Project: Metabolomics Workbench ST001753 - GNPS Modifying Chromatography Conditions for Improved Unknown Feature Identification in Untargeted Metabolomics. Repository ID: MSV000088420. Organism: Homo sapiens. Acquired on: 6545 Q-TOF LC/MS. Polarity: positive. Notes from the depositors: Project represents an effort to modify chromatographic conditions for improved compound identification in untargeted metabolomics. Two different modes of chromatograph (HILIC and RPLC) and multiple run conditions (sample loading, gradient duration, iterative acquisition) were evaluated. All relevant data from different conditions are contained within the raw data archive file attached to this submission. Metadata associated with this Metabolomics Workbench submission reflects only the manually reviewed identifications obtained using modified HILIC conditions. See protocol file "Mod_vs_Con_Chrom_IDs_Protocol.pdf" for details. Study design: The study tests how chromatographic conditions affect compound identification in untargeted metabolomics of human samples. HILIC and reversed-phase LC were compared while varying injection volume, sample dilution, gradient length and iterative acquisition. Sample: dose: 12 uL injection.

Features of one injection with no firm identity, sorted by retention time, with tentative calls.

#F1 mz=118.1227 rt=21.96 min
44.050	69	C2H6N+
45.034	27	C2H5O+
46.066	14	C2H8N+
55.055	23	C4H7+
58.066	88	C3H8N+
59.073	100
72.081	55	C4H10N+
74.096	21	C4H12N+
100.112	46	C6H14N+
118.123	15	C6H16NO+ precursor
Assignment: Likely N,N-Diethylethanolamine, CCN(CC)CCO (C6H15NO, [M+H]+). Class: Organonitrogen compounds.
Possible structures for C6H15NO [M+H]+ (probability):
- 80% N,N-Diethylethanolamine, CCN(CC)CCO
- 20% not listed

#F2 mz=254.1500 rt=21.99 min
43.019	20	C2H3O+
56.049	6	C3H6N+
73.041	7
83.059	17
110.071	100	C5H8N3+
111.074	2
156.075	17
159.114	7
208.142	35
254.146	30
Assignment: Best ion formula, uncertain: C12H20N3O3+. This scan alone may not settle the call.
Possible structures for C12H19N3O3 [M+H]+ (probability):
- 6% CC(C)CCC(=O)NC(Cc1cnc[nH]1)C(=O)O (in silico)
- 4% 2-(hexanoylamino)-3-(1H-imidazol-5-yl)propanoic acid, CCCCCC(=O)NC(Cc1cnc[nH]1)C(=O)O
- 90% not listed

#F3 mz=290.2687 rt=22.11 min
43.056	17
56.048	8
58.065	19	C3H8N+
71.087	16
74.061	13	C3H8NO+
108.081	14	C7H10N+
122.082	24	C4H12NO3+
162.048	9
242.247	59	C15H32NO+
290.270	100	C16H36NO3+ precursor
Assignment: [M+H]+ of C16H35NO3; a weak lead is N,N-bis(2-hydroxyethyl)dodecan-1-amine oxide, CCCCCCCCCCCC[N+]([O-])(CCO)CCO or something close to it. Class: Organonitrogen compounds. This scan alone may not settle the call.
Possible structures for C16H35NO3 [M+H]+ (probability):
- 50% N,N-bis(2-hydroxyethyl)dodecan-1-amine oxide, CCCCCCCCCCCC[N+]([O-])(CCO)CCO
- 50% not listed

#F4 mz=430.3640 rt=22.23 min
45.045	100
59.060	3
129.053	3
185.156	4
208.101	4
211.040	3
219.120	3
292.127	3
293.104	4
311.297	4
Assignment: Ranked ion formulas (unconfirmed): C23H48N3O4+, score 0.31.

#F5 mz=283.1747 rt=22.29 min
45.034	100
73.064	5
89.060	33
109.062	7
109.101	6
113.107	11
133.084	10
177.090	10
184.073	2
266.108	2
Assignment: Low-mass fragments fit 113.107 C6H13N2+, 89.060 C4H9O2+.

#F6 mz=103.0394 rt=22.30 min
43.018	100	C2H3O+
57.034	26	C3H5O+
58.064	5
85.028	60	C4H5O2+
Assignment: [M+H]+ of C4H6O3; best candidate, uncertain: Acetoacetic acid, CC(=O)CC(=O)O.
Possible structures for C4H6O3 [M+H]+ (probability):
- 60% Acetoacetic acid, CC(=O)CC(=O)O
- 40% not listed

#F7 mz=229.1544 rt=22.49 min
57.034	4	C3H5O+
60.081	10	C3H10N+
68.050	2	C4H6N+
69.069	3	C5H9+
70.065	33	C4H8N+
83.060	3	C4H7N2+
114.053	3
142.087	38	C7H12NO2+
214.846	3
229.154	100	C11H21N2O3+ precursor
Assignment: [M]+ of C11H21N2O3; best candidate, uncertain: Tmap, CC(C(=O)N1CCCC1C(=O)[O-])[N+](C)(C)C. Class: Carboxylic acids and derivatives.
Possible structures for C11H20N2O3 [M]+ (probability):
- 67% Tmap, CC(C(=O)N1CCCC1C(=O)[O-])[N+](C)(C)C
- 33% not listed

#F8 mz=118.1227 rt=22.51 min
44.050	41	C2H6N+
45.034	28	C2H5O+
46.065	4	C2H8N+
55.054	9	C4H7+
58.066	83	C3H8N+
59.073	100
72.081	65	C4H10N+
74.097	12
100.112	37	C6H14N+
118.122	15	C6H16NO+ precursor
Assignment: Likely N,N-Diethylethanolamine, CCN(CC)CCO (C6H15NO, [M+H]+). Class: Organonitrogen compounds.
Possible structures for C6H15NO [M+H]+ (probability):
- 80% N,N-Diethylethanolamine, CCN(CC)CCO
- 20% not listed

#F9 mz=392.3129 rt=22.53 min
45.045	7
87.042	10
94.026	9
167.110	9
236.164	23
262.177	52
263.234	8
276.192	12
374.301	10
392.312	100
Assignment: Mass differences fit H2O to 374.301. Ranked ion formulas (unconfirmed): C19H42N3O5+, score 0.27.

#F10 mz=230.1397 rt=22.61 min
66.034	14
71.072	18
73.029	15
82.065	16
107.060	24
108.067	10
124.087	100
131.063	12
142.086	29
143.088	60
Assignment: Low-mass fragments fit 124.087 C6H10N3+, 107.060 C6H7N2+, 82.065 C5H8N+, 73.029 C3H5O2+, 66.034 C4H4N+.

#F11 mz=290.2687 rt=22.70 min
56.050	37	C3H6N+
57.070	12	C4H9+
104.070	11	C4H10NO2+
114.061	10
118.087	10	C5H12NO2+
122.081	27	C4H12NO3+
137.082	8
242.248	77	C15H32NO+
272.258	19	C16H34NO2+
290.270	100	C16H36NO3+ precursor
Assignment: Ion C16H36NO3+, likely [M+H]+ of C16H35NO3; structure open. Class: Organonitrogen compounds.
Possible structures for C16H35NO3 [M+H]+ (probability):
- 38% N,N-bis(2-hydroxyethyl)dodecan-1-amine oxide, CCCCCCCCCCCC[N+]([O-])(CCO)CCO
- 62% not listed

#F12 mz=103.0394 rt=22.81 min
41.039	25	C3H5+
43.018	100	C2H3O+
45.035	22
57.033	11	C3H5O+
58.064	11
77.039	25
85.027	7
Assignment: [M+H]+ of C4H6O3; best candidate, uncertain: Acetoacetic acid, CC(=O)CC(=O)O.
Possible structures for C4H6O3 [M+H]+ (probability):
- 62% Acetoacetic acid, CC(=O)CC(=O)O
- 38% not listed

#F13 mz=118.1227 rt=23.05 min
44.050	89	C2H6N+
45.034	36	C2H5O+
46.066	9	C2H8N+
55.054	12	C4H7+
58.065	96	C3H8N+
59.073	100
72.081	66	C4H10N+
74.096	10	C4H12N+
100.111	35	C6H14N+
118.123	26	C6H16NO+ precursor
Assignment: Likely N,N-Diethylethanolamine, CCN(CC)CCO (C6H15NO, [M+H]+). Class: Organonitrogen compounds.
Possible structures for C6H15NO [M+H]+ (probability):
- 80% N,N-Diethylethanolamine, CCN(CC)CCO
- 20% not listed

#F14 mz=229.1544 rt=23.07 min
58.065	11	C3H8N+
60.080	15	C3H10N+
70.065	43	C4H8N+
107.061	3
114.054	3	C5H8NO2+
114.091	3	C6H12NO+
142.086	59	C7H12NO2+
145.099	3
170.080	3
229.153	100	C11H21N2O3+ precursor
Assignment: [M]+ of C11H21N2O3; best candidate, uncertain: Tmap, CC(C(=O)N1CCCC1C(=O)[O-])[N+](C)(C)C. Class: Carboxylic acids and derivatives.
Possible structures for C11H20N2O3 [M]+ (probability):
- 70% Tmap, CC(C(=O)N1CCCC1C(=O)[O-])[N+](C)(C)C
- 30% not listed

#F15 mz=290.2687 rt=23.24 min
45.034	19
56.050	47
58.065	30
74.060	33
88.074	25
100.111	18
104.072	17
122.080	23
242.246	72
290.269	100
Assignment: Best ion formula, uncertain: C16H36NO3+.

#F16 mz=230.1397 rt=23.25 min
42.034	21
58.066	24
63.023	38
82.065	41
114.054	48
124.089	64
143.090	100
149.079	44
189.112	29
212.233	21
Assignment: Low-mass fragments fit 82.065 C5H8N+, 58.066 C3H8N+, 42.034 C2H4N+.

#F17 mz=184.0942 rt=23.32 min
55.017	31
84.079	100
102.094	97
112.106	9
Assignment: Best ion formula, uncertain: C7H15NNaO3+. This scan alone may not settle the call.

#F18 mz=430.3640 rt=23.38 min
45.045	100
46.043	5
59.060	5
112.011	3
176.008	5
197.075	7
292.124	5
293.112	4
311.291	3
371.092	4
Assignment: Ranked ion formulas (unconfirmed): C23H48N3O4+, score 0.08.

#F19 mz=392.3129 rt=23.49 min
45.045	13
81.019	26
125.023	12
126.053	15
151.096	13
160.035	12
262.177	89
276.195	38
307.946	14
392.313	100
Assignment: Ranked ion formulas (unconfirmed): C19H42N3O5+, score 0.09.

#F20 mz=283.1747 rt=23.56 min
45.034	100	C2H5O+
89.059	38	C4H9O2+
96.075	5
123.069	12
133.085	11	C6H13O3+
164.044	9
177.087	8
183.115	8
191.107	10
Assignment: [M+H]+ of C12H26O7; best candidate, uncertain: Hexaethylene glycol, OCCOCCOCCOCCOCCOCCO. The call may need more than this one scan.
Possible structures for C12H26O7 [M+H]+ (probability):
- 56% Hexaethylene glycol, OCCOCCOCCOCCOCCOCCO
- 44% not listed

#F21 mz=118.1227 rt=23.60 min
44.050	71	C2H6N+
45.034	41	C2H5O+
46.066	8	C2H8N+
55.054	19	C4H7+
58.065	93	C3H8N+
59.073	100
72.081	98	C4H10N+
74.097	31	C4H12N+
100.112	49	C6H14N+
118.123	23	C6H16NO+ precursor
Assignment: Likely N,N-Diethylethanolamine, CCN(CC)CCO (C6H15NO, [M+H]+). Class: Organonitrogen compounds.
Possible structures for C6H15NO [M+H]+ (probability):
- 80% N,N-Diethylethanolamine, CCN(CC)CCO
- 20% not listed

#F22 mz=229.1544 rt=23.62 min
58.065	8	C3H8N+
59.073	6
60.082	16	C3H10N+
70.066	38	C4H8N+
72.079	6
114.091	5	C6H12NO+
124.073	7
142.084	40
152.114	5
229.154	100	C11H21N2O3+ precursor
Assignment: Composition C11H21N2O3+; not identified further. Class: Carboxylic acids and derivatives.

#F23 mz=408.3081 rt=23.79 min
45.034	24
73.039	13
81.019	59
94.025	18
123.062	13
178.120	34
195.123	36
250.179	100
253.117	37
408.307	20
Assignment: Low-mass fragments fit 73.039 C2H5N2O+, 45.034 C2H5O+.

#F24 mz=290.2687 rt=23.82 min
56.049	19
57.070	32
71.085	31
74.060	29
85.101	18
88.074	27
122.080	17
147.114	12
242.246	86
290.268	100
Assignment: Composition C16H36NO3+; not identified further. This scan alone may not settle the call.

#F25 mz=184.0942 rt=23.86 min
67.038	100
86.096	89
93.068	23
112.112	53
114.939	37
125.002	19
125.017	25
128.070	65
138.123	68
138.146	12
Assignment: Composition C7H15NNaO3+; not identified further. This scan alone may not settle the call.

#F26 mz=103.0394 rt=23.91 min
43.019	100	C2H3O+
43.047	2
45.034	4	C2H5O+
57.034	65	C3H5O+
58.067	3
59.067	5
77.040	17
85.029	39	C4H5O2+
85.062	2
103.037	11
Assignment: [M+H]+ of C4H6O3; best candidate, uncertain: Acetoacetic acid, CC(=O)CC(=O)O. This scan alone may not settle the call.
Possible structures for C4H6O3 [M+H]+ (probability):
- 60% Acetoacetic acid, CC(=O)CC(=O)O
- 40% not listed

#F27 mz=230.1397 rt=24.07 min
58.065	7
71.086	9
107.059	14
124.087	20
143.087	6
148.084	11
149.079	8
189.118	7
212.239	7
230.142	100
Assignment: Low-mass fragments fit 71.086 C5H11+, 58.065 C3H8N+.

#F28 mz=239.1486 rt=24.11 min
45.034	100	C2H5O+
85.029	4	C4H5O2+
89.060	30	C4H9O2+
95.086	9	C7H11+
110.072	11
156.073	6
181.016	6
194.126	3
222.058	5
239.150	5	C10H23O6+ precursor
Assignment: [M+H]+ of C10H22O6; probably pentaethylene glycol, OCCOCCOCCOCCOCCO or a near isomer. Class: Organooxygen compounds.
Possible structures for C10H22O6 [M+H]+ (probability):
- 37% pentaethylene glycol, OCCOCCOCCOCCOCCO
- 63% not listed

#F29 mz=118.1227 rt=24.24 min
44.050	92	C2H6N+
45.034	41	C2H5O+
46.066	13	C2H8N+
55.055	4
58.066	80	C3H8N+
59.073	100
72.081	67	C4H10N+
74.096	18	C4H12N+
100.112	43	C6H14N+
118.123	24	C6H16NO+ precursor
Assignment: Likely N,N-Diethylethanolamine, CCN(CC)CCO (C6H15NO, [M+H]+). Class: Organonitrogen compounds.
Possible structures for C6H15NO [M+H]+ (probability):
- 80% N,N-Diethylethanolamine, CCN(CC)CCO
- 20% not listed

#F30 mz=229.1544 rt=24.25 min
58.065	20	C3H8N+
59.071	3
60.081	12	C3H10N+
70.065	35	C4H8N+
96.078	2
114.053	8
124.076	12	C7H10NO+
142.086	46	C7H12NO2+
170.078	6
229.154	100	C11H21N2O3+ precursor
Assignment: [M]+ of C11H21N2O3; best candidate, uncertain: Tmap, CC(C(=O)N1CCCC1C(=O)[O-])[N+](C)(C)C. Class: Carboxylic acids and derivatives.
Possible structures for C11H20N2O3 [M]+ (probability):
- 70% Tmap, CC(C(=O)N1CCCC1C(=O)[O-])[N+](C)(C)C
- 30% not listed

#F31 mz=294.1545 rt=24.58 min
69.033	22	C4H5O+
86.096	50	C5H12N+
87.030	25
88.039	18	C3H6NO2+
112.038	17
132.104	27
169.985	65
230.138	100	C11H20NO4+
258.132	39	C12H20NO5+
276.141	59
Assignment: Ion C12H24NO7+, likely [M+H]+ of C12H23NO7; structure open. Class: Carboxylic acids and derivatives.

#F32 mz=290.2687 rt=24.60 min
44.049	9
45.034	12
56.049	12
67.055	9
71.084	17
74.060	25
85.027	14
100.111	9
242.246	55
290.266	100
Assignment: Low-mass fragments fit 100.111 C6H14N+, 74.060 C3H8NO+, 67.055 C5H7+, 56.049 C3H6N+, 45.034 C2H5O+, 44.049 C2H6N+.

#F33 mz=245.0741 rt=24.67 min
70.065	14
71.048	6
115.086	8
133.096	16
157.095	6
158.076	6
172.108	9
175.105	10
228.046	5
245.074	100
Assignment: Mass differences fit NH3 to 228.046. Low-mass fragments fit 115.086 C5H11N2O+.

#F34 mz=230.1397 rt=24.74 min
42.034	14	C2H4N+
43.054	4	C3H7+
57.056	3
72.080	4	C4H10N+
82.066	8	C5H8N+
107.062	9
124.087	21	C6H10N3+
148.088	5
189.109	3
230.139	100	C12H16N5+ precursor
Assignment: Best ion formula, uncertain: C12H16N5+. This scan alone may not settle the call.
